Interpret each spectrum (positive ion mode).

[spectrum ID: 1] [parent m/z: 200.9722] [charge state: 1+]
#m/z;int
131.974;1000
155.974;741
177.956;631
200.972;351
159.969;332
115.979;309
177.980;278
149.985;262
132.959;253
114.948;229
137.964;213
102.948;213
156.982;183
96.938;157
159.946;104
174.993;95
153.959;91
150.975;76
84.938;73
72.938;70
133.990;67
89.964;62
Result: Likely inorganic or metal-containing ion. Observed at 0.7 min.

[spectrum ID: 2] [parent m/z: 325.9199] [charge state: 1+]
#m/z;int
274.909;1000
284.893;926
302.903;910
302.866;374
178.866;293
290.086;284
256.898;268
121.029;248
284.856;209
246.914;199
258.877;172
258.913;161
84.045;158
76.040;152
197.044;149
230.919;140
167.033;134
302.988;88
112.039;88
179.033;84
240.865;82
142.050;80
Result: Likely inorganic or metal-containing ion. Observed at 0.6 min.

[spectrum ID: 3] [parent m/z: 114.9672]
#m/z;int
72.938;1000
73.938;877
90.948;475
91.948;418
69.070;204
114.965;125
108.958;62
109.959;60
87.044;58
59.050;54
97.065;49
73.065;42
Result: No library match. Formula: undetermined. Observed at 0.5 min.

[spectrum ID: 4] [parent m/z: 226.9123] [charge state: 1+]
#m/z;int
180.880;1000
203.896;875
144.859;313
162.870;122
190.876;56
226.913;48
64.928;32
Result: Likely inorganic or metal-containing ion. Observed at 0.5 min.

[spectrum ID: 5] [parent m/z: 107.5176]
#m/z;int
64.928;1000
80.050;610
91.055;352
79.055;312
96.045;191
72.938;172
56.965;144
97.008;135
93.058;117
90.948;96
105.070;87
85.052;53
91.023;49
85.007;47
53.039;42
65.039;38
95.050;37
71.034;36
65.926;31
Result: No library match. Formula: undetermined. Observed at 0.5 min.

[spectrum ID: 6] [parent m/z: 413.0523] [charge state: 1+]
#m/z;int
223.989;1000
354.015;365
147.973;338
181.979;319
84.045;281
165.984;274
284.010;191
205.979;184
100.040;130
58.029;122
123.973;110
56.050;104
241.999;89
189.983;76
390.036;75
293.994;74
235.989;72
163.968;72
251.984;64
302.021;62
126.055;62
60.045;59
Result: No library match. Formula: undetermined. Neutral losses: C5H7NO3 to 284.010. Fragments with one fitting formula: 126.055 C6H8NO2+, 100.040 C4H6NO2+, 84.045 C4H6NO+, 60.045 C2H6NO+, 56.050 C3H6N+. Observed at 0.7 min.

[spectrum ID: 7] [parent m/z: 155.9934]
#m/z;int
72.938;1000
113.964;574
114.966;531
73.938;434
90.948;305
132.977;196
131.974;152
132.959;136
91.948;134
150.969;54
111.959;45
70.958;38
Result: Likely inorganic or metal-containing ion. Observed at 0.6 min.

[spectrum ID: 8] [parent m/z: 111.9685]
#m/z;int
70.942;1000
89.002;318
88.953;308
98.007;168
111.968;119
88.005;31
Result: Likely inorganic or metal-containing ion. Observed at 0.5 min.

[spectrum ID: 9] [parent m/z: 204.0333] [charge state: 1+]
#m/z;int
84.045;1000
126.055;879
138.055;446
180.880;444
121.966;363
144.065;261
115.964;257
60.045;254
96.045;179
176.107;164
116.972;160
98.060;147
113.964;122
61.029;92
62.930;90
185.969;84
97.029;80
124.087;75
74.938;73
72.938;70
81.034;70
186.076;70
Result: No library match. Formula: undetermined. Fragments with one fitting formula: 144.065 C6H10NO3+, 138.055 C7H8NO2+, 126.055 C6H8NO2+, 98.060 C5H8NO+, 97.029 C5H5O2+, 96.045 C5H6NO+, 84.045 C4H6NO+, 81.034 C5H5O+, 61.029 C2H5O2+, 60.045 C2H6NO+. Observed at 0.6 min.

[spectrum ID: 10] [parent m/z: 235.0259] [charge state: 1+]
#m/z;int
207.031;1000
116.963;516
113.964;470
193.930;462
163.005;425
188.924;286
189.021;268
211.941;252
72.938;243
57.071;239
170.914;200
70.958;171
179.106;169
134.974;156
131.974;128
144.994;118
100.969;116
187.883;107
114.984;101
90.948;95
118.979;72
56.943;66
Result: Likely inorganic or metal-containing ion. Observed at 0.6 min.

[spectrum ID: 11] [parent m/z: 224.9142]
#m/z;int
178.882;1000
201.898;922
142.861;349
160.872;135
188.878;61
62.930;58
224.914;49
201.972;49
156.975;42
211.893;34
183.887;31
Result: Likely inorganic or metal-containing ion. Observed at 0.5 min.

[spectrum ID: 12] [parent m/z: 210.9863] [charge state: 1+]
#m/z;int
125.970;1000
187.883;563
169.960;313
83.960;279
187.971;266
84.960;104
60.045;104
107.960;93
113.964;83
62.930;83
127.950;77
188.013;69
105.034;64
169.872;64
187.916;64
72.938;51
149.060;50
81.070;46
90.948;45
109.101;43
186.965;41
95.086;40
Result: Likely inorganic or metal-containing ion. Observed at 0.7 min.

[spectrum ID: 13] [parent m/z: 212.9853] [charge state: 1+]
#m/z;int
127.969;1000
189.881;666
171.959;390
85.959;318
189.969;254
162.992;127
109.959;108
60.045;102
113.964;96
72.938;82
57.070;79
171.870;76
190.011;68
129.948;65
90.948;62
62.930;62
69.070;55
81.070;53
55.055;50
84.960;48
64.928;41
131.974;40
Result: Likely inorganic or metal-containing ion. Observed at 0.6 min.

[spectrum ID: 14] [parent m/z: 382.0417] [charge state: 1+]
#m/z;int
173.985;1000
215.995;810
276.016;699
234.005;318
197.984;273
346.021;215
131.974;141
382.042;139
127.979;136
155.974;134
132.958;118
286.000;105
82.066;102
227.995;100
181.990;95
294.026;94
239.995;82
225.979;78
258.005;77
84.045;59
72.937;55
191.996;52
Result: Probably not a sample metabolite as such: iron adduct ion, FeC11H20NO10+. Observed at 0.7 min.

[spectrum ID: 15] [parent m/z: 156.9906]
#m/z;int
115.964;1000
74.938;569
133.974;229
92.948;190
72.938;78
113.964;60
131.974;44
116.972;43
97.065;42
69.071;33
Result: Likely inorganic or metal-containing ion. Observed at 0.5 min.

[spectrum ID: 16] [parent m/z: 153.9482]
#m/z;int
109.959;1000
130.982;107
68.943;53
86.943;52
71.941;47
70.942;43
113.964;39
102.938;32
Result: Likely inorganic or metal-containing ion. Observed at 0.5 min.

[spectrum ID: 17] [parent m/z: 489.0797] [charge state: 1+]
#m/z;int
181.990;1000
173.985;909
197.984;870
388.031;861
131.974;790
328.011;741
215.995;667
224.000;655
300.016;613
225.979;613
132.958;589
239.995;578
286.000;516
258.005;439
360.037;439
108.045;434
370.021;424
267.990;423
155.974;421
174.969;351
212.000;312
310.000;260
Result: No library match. Formula: undetermined. Fragments with one fitting formula: 108.045 C6H6NO+. Observed at 0.5 min.

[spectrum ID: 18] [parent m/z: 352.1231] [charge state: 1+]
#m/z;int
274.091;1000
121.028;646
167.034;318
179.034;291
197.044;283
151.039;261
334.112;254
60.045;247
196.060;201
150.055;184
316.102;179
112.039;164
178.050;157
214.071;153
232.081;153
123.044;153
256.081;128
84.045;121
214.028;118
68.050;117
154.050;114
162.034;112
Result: C13H22NO10+; most likely C13H21NO10 as [M+H]+. No structure assigned. Class: Organooxygen compounds. Observed at 0.6 min.
Annotated peaks: m/z 60.045 C2H6NO+; m/z 68.050 C4H6N+; m/z 84.045 C4H6NO+; m/z 112.039 C5H6NO2+; m/z 121.028 C7H5O2+; m/z 123.044 C7H7O2+; m/z 150.055 C8H8NO2+; m/z 151.039 C8H7O3+; m/z 154.050 C7H8NO3+; m/z 167.034 C8H7O4+; m/z 178.050 C9H8NO3+; m/z 179.034 C9H7O4+; m/z 214.071 C9H12NO5+; m/z 232.081 C9H14NO6+
Possible structures for C13H21NO10 [M+H]+ (probability): N-Acetyl-9-O-acetylneuraminic acid, CC(=O)NC1C(O)CC(O)(C(=O)O)OC1C(O)C(O)COC(C)=O (0.28); CC(=O)NC1C(OC(C)=O)CC(O)(C(=O)O)OC1C(O)C(O)CO (0.12); 7-O-Acetyl-N-acetylneuraminic acid, CC(=O)NC1C(O)CC(O)(C(=O)O)OC1C(OC(C)=O)C(O)CO (0.07); CC(=O)NC1C(O)CC(OC(C)=O)(C(=O)O)OC1C(O)C(O)CO (0.04); CC(=O)N(C(C)=O)C1C(O)CC(O)(C(=O)O)OC1C(O)C(O)CO (0.03); not listed (0.46)

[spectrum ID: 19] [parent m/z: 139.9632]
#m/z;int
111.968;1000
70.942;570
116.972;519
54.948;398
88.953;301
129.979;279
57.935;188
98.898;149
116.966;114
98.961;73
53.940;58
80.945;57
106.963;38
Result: Likely inorganic or metal-containing ion. Observed at 0.6 min.

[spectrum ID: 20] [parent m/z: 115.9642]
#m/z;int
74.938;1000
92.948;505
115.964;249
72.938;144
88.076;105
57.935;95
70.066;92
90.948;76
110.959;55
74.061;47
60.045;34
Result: Probably not a sample metabolite as such: nickel adduct ion, NiC2H4NO+. Observed at 0.6 min.

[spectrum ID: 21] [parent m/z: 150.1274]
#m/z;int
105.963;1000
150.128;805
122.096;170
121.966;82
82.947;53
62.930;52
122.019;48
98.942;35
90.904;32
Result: Tentative composition C10H16N+. Some main peaks are unassigned, so the spectrum may be mixed. Observed at 0.4 min.

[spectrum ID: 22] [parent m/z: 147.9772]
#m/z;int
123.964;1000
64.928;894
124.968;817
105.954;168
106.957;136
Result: Likely inorganic or metal-containing ion. Observed at 0.5 min.

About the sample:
Instrument: q-exactive plus
Study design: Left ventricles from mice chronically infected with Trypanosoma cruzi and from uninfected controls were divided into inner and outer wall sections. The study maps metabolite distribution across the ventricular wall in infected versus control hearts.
Run type: standard
Title: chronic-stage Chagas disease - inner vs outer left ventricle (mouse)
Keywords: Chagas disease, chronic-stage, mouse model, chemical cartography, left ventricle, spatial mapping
